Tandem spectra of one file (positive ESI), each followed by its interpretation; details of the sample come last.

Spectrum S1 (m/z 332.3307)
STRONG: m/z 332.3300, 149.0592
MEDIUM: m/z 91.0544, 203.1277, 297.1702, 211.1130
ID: Tentative composition C23H42N+.

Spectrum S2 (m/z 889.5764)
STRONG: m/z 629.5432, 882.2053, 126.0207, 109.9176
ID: Tentative composition C47H86O13P+. This ion alone may not settle the call.

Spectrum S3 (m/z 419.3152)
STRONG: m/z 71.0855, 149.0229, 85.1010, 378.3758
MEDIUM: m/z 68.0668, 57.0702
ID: Tentative formulas, best first: C26H43O4+ 0.85. The first would be C26H42O4 as [M+H]+. Assuming C26H43O4+: assigned ions: 149.0229 C8H5O3+, 85.1010 C6H13+, 71.0855 C5H11+, 57.0702 C4H9+. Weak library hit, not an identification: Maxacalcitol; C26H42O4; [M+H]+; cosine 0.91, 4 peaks.

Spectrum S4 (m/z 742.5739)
STRONG: m/z 184.0727 [C5H15NO4P+]
MEDIUM: m/z 601.5098, 146.9812, 559.4675, 219.9110
WEAK: m/z 82.9281, 122.9549, 71.9720
ID: Likely formula C42H80NO7P ([M+H]+, ion C42H81NO7P+). Likely class: Glycerophospholipids. This scan alone may not settle the call.

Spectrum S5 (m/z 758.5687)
STRONG: m/z 184.0728 [C5H15NO4P+]
MEDIUM: m/z 758.5670 [precursor]
WEAK: m/z 86.0961
ID: Tentative composition C42H81NO8P+. Likely class: Glycerophospholipids.

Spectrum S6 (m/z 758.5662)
STRONG: m/z 184.0728 [C5H15NO4P+]
WEAK: m/z 758.5588 [precursor], 171.0736, 71.9323
ID: Likely formula C42H80NO8P ([M+H]+, ion C42H81NO8P+).

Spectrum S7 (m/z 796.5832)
STRONG: m/z 184.0729 [C5H15NO4P+]
MEDIUM: m/z 501.8423, 331.2482 [C18H35O5+], 280.9534, 202.9831, 204.1833, 83.0139
ID: Tentative composition C45H83NO8P+. Likely class: Glycerophospholipids.

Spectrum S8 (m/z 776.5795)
STRONG: m/z 184.0725 [C5H15NO4P+], 591.5371 [C41H69NO+•]
MEDIUM: m/z 716.9045, 138.0745, 379.0820, 312.7775
ID: Tentatively the lipid PC 34:1;O (C42H82NO9P, [M+H]+).

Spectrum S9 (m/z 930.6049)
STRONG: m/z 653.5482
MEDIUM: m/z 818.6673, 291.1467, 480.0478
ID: Probably PI 40:5, C49H85O13P, as [M+NH4]+.

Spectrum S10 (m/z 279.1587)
STRONG: m/z 149.0229 [C8H5O3+], 57.0701 [C4H9+]
WEAK: m/z 167.0332, 205.0850, 209.0804, 191.0706, 223.0958
ID: Tentatively Dibutyl phthalate, CCCCOC(=O)c1ccccc1C(=O)OCCCC or a related isomer (C16H22O4, [M+H]+). Likely class: Benzene and substituted derivatives.
Chance of each structure for C16H22O4 [M+H]+: 0.55 Dibutyl phthalate, CCCCOC(=O)c1ccccc1C(=O)OCCCC; 0.11 Diisobutyl phthalate, CC(C)COC(=O)c1ccccc1C(=O)OCC(C)C; 0.34 not listed

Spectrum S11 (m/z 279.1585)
STRONG: m/z 149.0229 [C8H5O3+], 57.0701 [C4H9+]
WEAK: m/z 167.0333, 205.0853, 191.0695, 223.0967
ID: Tentatively Dibutyl phthalate, CCCCOC(=O)c1ccccc1C(=O)OCCCC or a related isomer (C16H22O4, [M+H]+). Likely class: Benzene and substituted derivatives.
Chance of each structure for C16H22O4 [M+H]+: 0.55 Dibutyl phthalate, CCCCOC(=O)c1ccccc1C(=O)OCCCC; 0.11 Diisobutyl phthalate, CC(C)COC(=O)c1ccccc1C(=O)OCC(C)C; 0.34 not listed

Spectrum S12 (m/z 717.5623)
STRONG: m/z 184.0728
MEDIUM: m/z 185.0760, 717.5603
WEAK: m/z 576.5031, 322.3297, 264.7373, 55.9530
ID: Probably PC O-32:2, C40H78NO7P, as [M+H]+. The selected precursor is its M+1 isotope peak.

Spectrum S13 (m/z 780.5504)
STRONG: m/z 184.0732, 780.5490 [precursor], 146.9814 [C2H5NaO4P+], 597.4821, 155.8828, 89.9116, 61.9715
ID: Tentative composition C42H80NNaO8P+. Likely class: Glycerophospholipids. This ion alone may not settle the call.

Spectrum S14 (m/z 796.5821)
STRONG: m/z 184.0728 [C5H15NO4P+]
MEDIUM: m/z 527.0988, 708.5280 [C41H75NO6P+], 363.8796, 402.8425, 685.2405
ID: Tentative composition C45H83NO8P+.

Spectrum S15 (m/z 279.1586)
STRONG: m/z 149.0229 [C8H5O3+], 57.0701 [C4H9+]
WEAK: m/z 167.0329, 223.0957, 205.0851, 209.0806
ID: Tentatively Dibutyl phthalate, CCCCOC(=O)c1ccccc1C(=O)OCCCC or a related isomer (C16H22O4, [M+H]+). Likely class: Benzene and substituted derivatives.
Chance of each structure for C16H22O4 [M+H]+: 0.55 Dibutyl phthalate, CCCCOC(=O)c1ccccc1C(=O)OCCCC; 0.11 Diisobutyl phthalate, CC(C)COC(=O)c1ccccc1C(=O)OCC(C)C; 0.34 not listed

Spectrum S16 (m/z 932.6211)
STRONG: m/z 655.5620 [C43H75O4+], 753.2614, 670.3969, 603.9745, 905.4721, 712.6229 [C46H82NO4+], 273.7431, 320.1416 [C24H18N+]
MEDIUM: m/z 170.7970
ID: Tentative composition C49H91NO13P+. Likely class: Glycerophospholipids.

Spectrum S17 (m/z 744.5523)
STRONG: m/z 184.0728 [C5H15NO4P+]
MEDIUM: m/z 744.5463 [precursor]
WEAK: m/z 392.8619, 160.8049, 472.0221, 375.7339, 58.9875
ID: Tentative composition C41H79NO8P+. Likely class: Glycerophospholipids.

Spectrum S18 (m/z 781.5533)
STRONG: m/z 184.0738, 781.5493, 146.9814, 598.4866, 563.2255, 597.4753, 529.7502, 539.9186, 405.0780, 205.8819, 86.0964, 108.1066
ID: Ion formula C42H80NNaO8P+; adduct and structure open. The selected precursor is its M+1 isotope peak.

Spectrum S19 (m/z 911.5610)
STRONG: m/z 283.0182 [C6H13NaO9P+]
MEDIUM: m/z 103.0110, 327.7610, 751.7106, 575.5504, 210.0990, 229.0545 [C6H13O9+]
ID: Likely formula C47H85O13P ([M+Na]+, ion C47H85NaO13P+). Likely class: Glycerophospholipids.

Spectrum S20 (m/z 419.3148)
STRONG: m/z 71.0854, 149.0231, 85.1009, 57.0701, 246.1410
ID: Tentative formulas, best first: C26H43O4+ 0.87. The first would be C26H42O4 as [M+H]+. Assuming C26H43O4+: main product ions: 149.0231 C8H5O3+, 85.1009 C6H13+, 71.0854 C5H11+, 57.0701 C4H9+.

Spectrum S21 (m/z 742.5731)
STRONG: m/z 184.0732 [C5H15NO4P+], 146.9816, 559.4682 [C36H63O4+]
MEDIUM: m/z 626.6028, 537.4905, 388.9580, 237.1440, 211.0392 [C13H7O3+], 277.2265, 69.8956, 55.0283
ID: Probably PC O-34:3, C42H80NO7P, as [M+H]+.

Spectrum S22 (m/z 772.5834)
STRONG: m/z 184.0728 [C5H15NO4P+]
MEDIUM: m/z 772.5827 [precursor]
WEAK: m/z 86.0959
ID: Tentative composition C43H83NO8P+.

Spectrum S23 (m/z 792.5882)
STRONG: m/z 184.0728 [C5H15NO4P+]
MEDIUM: m/z 792.5894 [precursor]
WEAK: m/z 86.0960
ID: Probably PC O-38:6, C46H82NO7P, as [M+H]+.

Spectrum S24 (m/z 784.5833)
STRONG: m/z 184.0728 [C5H15NO4P+]
MEDIUM: m/z 784.5817 [precursor]
WEAK: m/z 86.0961
ID: Likely formula C44H82NO8P ([M+H]+, ion C44H83NO8P+). Likely class: Glycerophospholipids.

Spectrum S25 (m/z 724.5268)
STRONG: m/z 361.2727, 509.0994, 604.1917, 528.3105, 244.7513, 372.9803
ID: Tentative composition C41H75NO7P+.

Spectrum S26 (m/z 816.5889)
STRONG: m/z 184.0727 [C5H15NO4P+]
MEDIUM: m/z 273.8058, 739.3104, 57.9874
ID: Tentative composition C48H83NO7P+. This ion alone may not settle the call.

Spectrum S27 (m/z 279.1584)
STRONG: m/z 149.0229 [C8H5O3+], 57.0701 [C4H9+]
WEAK: m/z 167.0331, 205.0856, 223.0963, 209.0796, 191.0698
ID: Tentatively Dibutyl phthalate, CCCCOC(=O)c1ccccc1C(=O)OCCCC or a related isomer (C16H22O4, [M+H]+). Likely class: Benzene and substituted derivatives.
Chance of each structure for C16H22O4 [M+H]+: 0.55 Dibutyl phthalate, CCCCOC(=O)c1ccccc1C(=O)OCCCC; 0.11 Diisobutyl phthalate, CC(C)COC(=O)c1ccccc1C(=O)OCC(C)C; 0.34 not listed

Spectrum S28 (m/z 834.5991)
STRONG: m/z 184.0728 [C5H15NO4P+]
MEDIUM: m/z 834.5940 [precursor]
WEAK: m/z 323.1553, 71.9594, 242.7547
ID: Likely formula C48H84NO8P ([M+H]+, ion C48H85NO8P+). Likely class: Glycerophospholipids.

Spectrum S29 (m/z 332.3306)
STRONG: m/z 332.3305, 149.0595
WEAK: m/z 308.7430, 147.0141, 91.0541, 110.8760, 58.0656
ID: Ion formula C23H42N+; adduct and structure open.

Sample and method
Organism or sample type: Homo sapiens
Instrument: Thermo Q Exactive Orbitrap
Genotype: THEM6 overexpression
Extract: butanol-methanol 1:1
Material: prostate cancer cells
Strain: CWR22res
Sample metadata: condition: CWR22res_T6_OE; chromatography: Reversed phase; Acquity CSH C18 (100 x 2.1mm, 1.7um)
Dataset: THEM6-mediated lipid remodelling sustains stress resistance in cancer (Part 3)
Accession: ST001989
